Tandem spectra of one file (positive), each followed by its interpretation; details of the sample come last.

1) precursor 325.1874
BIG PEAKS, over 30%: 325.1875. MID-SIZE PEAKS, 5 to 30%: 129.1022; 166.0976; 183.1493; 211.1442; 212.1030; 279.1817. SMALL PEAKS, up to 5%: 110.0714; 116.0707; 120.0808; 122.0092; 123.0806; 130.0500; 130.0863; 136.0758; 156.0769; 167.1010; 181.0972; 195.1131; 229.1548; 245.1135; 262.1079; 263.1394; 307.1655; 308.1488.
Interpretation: C15H25N4O4+; most likely C15H24N4O4 as [M+H]+. No structure assigned. Likely class: Carboxylic acids and derivatives. Observed at 108 s.
Peaks:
  110.0714 C5H8N3+
  116.0707 C5H10NO2+
  120.0808 C8H10N+
  123.0806 C8H11O+
  129.1022 C6H13N2O+ (C9H12N2O3 lost)
  130.0863 C6H12NO2+ (C9H13N3O2 lost)
  136.0758 C8H10NO+ (C7H15N3O3 lost)
  156.0769 C6H10N3O2+ (C9H15NO2 lost)
  166.0976 C8H12N3O+ (C7H13NO3 lost)
  181.0972 C9H13N2O2+ (C6H12N2O2 lost)
  183.1493 C10H19N2O+ (C5H6N2O3 lost)
  211.1442 C11H19N2O2+ (C4H6N2O2 lost)
  212.1030 C9H14N3O3+ (C6H11NO lost)
  229.1548 C11H21N2O3+ (C4H4N2O lost)
  279.1817 C14H23N4O2+ (CH2O2 lost)
  325.1875 precursor

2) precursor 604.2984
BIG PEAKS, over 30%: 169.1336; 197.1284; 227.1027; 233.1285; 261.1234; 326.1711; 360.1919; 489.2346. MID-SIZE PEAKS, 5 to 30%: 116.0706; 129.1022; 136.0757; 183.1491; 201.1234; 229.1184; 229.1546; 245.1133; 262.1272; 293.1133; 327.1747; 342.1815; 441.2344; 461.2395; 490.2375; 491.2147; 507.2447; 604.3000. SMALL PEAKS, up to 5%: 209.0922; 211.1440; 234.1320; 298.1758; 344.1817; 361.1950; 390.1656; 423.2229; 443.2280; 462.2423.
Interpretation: [M+H]+ of C29H41N5O9; probably beta-casochemotide-1, CC(C)C(NC(=O)C1CCCN1C(=O)C(N)Cc1ccc(O)cc1)C(=O)NC(CCC(=O)O)C(=O)N1CCCC1C(=O)O or a near isomer. Likely class: Polypeptides. Observed at 134 s.
Possible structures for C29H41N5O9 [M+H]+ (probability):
  beta-casochemotide-1, CC(C)C(NC(=O)C1CCCN1C(=O)C(N)Cc1ccc(O)cc1)C(=O)NC(CCC(=O)O)C(=O)N1CCCC1C(=O)O 0.73
  none of these 0.27
Peaks:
  116.0706 C5H10NO2+
  129.1022 C6H13N2O+
  136.0757 C8H10NO+
  169.1336 C9H17N2O+
  183.1491 C10H19N2O+
  197.1284 C10H17N2O2+
  201.1234 C9H17N2O3+
  211.1440 C11H19N2O2+
  227.1027 C10H15N2O4+
  229.1184 C10H17N2O4+
  229.1546 C11H21N2O3+
  233.1285 C13H17N2O2+
  245.1133 C10H17N2O5+
  261.1234 C14H17N2O3+
  293.1133 C14H17N2O5+
  326.1711 C15H24N3O5+
  342.1815 C19H24N3O3+
  360.1919 C19H26N3O4+
  390.1656 C19H24N3O6+
  441.2344 C20H33N4O7+ (C9H9NO2 lost)
  461.2395 C23H33N4O6+ (C6H9NO3 lost)
  489.2346 C24H33N4O7+ (C5H9NO2 lost)
  491.2147 C23H31N4O8+ (C6H11NO lost)
  507.2447 C24H35N4O8+ (C5H7NO lost)
  604.3000 precursor

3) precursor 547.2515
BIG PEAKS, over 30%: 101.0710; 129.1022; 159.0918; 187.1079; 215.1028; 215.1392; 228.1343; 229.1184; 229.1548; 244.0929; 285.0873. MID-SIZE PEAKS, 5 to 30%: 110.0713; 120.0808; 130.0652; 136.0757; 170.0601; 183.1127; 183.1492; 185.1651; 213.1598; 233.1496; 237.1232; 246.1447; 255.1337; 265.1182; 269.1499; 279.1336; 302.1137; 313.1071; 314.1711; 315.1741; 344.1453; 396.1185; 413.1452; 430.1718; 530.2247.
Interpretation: Best ion formula, uncertain: C25H35N6O8+. Observed at 137 s.
Peaks:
  101.0710 C4H9N2O+
  110.0713 C5H8N3+
  120.0808 C8H10N+
  129.1022 C6H13N2O+
  130.0652 C9H8N+
  136.0757 C8H10NO+
  159.0918 C10H11N2+
  170.0601 C11H8NO+
  183.1127 C9H15N2O2+
  183.1492 C10H19N2O+
  185.1651 C10H21N2O+
  187.1079 C8H15N2O3+
  213.1598 C11H21N2O2+
  215.1392 C10H19N2O3+
  228.1343 C10H18N3O3+
  229.1548 C11H21N2O3+
  233.1496 C10H21N2O4+
  237.1232 C12H17N2O3+
  244.0929 C9H14N3O5+
  246.1447 C10H20N3O4+
  255.1337 C12H19N2O4+
  279.1336 C14H19N2O4+
  302.1137 C15H16N3O4+
  313.1071 C18H17O5+
  314.1711 C14H24N3O5+
  344.1453 C14H22N3O7+
  413.1452 C20H21N4O6+ (C5H14N2O2 lost)
  430.1718 C20H24N5O6+ (C5H11NO2 lost)
  530.2247 C25H32N5O8+ (NH3 lost)

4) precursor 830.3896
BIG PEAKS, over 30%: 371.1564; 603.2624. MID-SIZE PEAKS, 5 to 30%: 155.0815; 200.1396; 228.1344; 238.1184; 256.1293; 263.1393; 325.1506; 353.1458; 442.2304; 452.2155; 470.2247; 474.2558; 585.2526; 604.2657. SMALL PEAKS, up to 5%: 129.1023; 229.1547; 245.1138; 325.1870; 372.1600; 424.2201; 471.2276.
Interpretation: Best ion formula, uncertain: C34H56N9O15+. Observed at 139 s.
Peaks:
  155.0815 C7H11N2O2+
  200.1396 C9H18N3O2+
  228.1344 C10H18N3O3+
  238.1184 C11H16N3O3+
  263.1393 C14H19N2O3+

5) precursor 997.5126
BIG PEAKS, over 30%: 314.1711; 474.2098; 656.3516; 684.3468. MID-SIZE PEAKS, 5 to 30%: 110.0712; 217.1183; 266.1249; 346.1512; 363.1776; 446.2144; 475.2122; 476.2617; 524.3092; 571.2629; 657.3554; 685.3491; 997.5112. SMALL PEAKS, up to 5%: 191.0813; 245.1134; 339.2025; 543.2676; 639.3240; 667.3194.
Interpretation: C46H69N12O13+; most likely C46H68N12O13 as [M+H]+. No structure assigned. Observed at 140 s.
Possible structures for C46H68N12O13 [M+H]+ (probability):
  CC(C)CC(NC(=O)C1CCCN1C(=O)C(CCC(N)=O)NC(=O)C(Cc1cnc[nH]1)NC(=O)C1CCCN1C(=O)C1CCC(=O)N1)C(=O)N1CCCC1C(=O)N1CCCC1C(=O)NC(C(=O)O)C(C)O (in silico) 0.08
  CCC(C)C(NC(=O)C1CCCN1C(=O)C(CCC(N)=O)NC(=O)C(Cc1cnc[nH]1)NC(=O)C1CCCN1C(=O)C1CCC(=O)N1)C(=O)N1CCCC1C(=O)N1CCCC1C(=O)NC(C(=O)O)C(C)O (in silico) 0.03
  none of these 0.89
Peaks:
  110.0712 C5H8N3+
  191.0813 C10H11N2O2+
  217.1183 C9H17N2O4+
  997.5112 precursor

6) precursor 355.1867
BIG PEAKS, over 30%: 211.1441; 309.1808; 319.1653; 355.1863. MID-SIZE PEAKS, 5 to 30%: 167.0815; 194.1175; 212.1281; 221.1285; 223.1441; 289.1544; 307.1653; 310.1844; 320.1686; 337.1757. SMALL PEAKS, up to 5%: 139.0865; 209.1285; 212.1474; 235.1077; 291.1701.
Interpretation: Tentatively CC(C)CC1C(=O)N2CCCC2C2(O)OC(C(=O)O)(C(C)C)C(=O)N12 or a related isomer (C17H26N2O6, [M+H]+). Observed at 144 s.
Possible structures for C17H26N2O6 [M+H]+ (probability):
  CC(C)CC1C(=O)N2CCCC2C2(O)OC(C(=O)O)(C(C)C)C(=O)N12 0.27
  none of these 0.73
Peaks:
  139.0865 C7H11N2O+
  167.0815 C8H11N2O2+ (C9H16O4 lost)
  194.1175 C11H16NO2+ (C6H11NO4 lost)
  211.1441 C11H19N2O2+ (C6H8O4 lost)
  212.1281 C11H18NO3+ (C6H9NO3 lost)
  221.1285 C12H17N2O2+ (C5H10O4 lost)
  223.1441 C12H19N2O2+ (C5H8O4 lost)
  235.1077 C12H15N2O3+ (C5H12O3 lost)
  289.1544 C16H21N2O3+ (CH6O3 lost)
  307.1653 C16H23N2O4+ (CH4O2 lost)
  309.1808 C16H25N2O4+ (CH2O2 lost)
  319.1653 C17H23N2O4+ (2 H2O lost)
  337.1757 C17H25N2O5+ (H2O lost)
  355.1863 precursor

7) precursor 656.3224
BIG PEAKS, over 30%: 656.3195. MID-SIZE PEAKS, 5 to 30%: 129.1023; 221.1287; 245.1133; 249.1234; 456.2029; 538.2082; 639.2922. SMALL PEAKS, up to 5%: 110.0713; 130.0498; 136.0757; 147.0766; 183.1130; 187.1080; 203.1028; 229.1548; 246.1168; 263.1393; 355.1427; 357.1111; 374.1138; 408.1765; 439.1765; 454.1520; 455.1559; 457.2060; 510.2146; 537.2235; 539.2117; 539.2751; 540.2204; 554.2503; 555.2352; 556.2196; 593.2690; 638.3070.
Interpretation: By mass alone: 130.0498 C5H8NO3+, 129.1023 C6H13N2O+. Observed at 148 s.

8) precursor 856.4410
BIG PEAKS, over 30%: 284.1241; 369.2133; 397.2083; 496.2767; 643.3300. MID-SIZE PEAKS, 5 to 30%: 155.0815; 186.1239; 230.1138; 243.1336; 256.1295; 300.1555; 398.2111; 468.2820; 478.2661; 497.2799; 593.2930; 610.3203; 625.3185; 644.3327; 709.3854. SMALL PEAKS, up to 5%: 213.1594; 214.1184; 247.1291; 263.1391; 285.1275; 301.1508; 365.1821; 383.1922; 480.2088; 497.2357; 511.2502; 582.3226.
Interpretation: C37H62N9O14+; most likely C37H61N9O14 as [M+H]+. No structure assigned. Observed at 158 s.
Possible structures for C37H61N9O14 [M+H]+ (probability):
  CCC(C)C(NC(=O)C(CCC(=O)O)NC(=O)CNC(=O)C1CCCN1C(=O)C(NC(=O)C(N)CC(N)=O)C(C)C)C(=O)NC(C(=O)NC(CCC(=O)O)C(=O)O)C(C)C (in silico) 0.07
  CC(C)CC(NC(=O)C(CCC(=O)O)NC(=O)CNC(=O)C1CCCN1C(=O)C(NC(=O)C(N)CC(N)=O)C(C)C)C(=O)NC(C(=O)NC(CCC(=O)O)C(=O)O)C(C)C (in silico) 0.04
  none of these 0.89
Peaks:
  155.0815 C7H11N2O2+
  186.1239 C8H16N3O2+
  213.1594 C11H21N2O2+
  243.1336 C11H19N2O4+

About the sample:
Sample origin: Streptomyces sp.
MS platform: Q Exactive
Extract: methanol
Method: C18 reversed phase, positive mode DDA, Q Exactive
Medium: ISP-2 agar
Time: 14 days
Material: culture extract
Title: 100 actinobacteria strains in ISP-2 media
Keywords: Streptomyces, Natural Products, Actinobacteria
